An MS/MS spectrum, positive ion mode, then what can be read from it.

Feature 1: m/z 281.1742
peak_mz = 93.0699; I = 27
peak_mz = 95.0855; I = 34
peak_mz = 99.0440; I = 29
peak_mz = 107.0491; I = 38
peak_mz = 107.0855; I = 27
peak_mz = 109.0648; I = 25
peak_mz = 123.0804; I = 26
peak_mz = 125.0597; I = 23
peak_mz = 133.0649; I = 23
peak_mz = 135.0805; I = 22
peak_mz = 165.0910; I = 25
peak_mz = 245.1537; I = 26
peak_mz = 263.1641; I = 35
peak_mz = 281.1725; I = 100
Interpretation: Ion formula C16H25O4+; adduct and structure open. A better scan would help confirm this. Estimated probability 0.97. It comes off at 142 s.
Annotated peaks: m/z 93.0699 C7H9+; m/z 95.0855 C7H11+; m/z 99.0440 C5H7O2+; m/z 107.0491 C7H7O+; m/z 107.0855 C8H11+; m/z 109.0648 C7H9O+; m/z 125.0597 C7H9O2+; m/z 133.0649 C9H9O+; m/z 165.0910 C10H13O2+; m/z 245.1537 C16H21O2+ (2 H2O lost); m/z 263.1641 C16H23O3+ (H2O lost); m/z 281.1725 precursor

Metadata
Organism: Homo sapiens
Instrument: Q Exactive
Study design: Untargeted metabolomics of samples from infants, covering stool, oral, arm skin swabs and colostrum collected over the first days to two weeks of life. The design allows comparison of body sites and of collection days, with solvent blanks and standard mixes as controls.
Material: oral cavity swab
Extract: ethanol-water (9:1)
Time: day 6
Method: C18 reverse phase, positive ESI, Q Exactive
Keywords: SEED, untargeted metabolomics, fecal
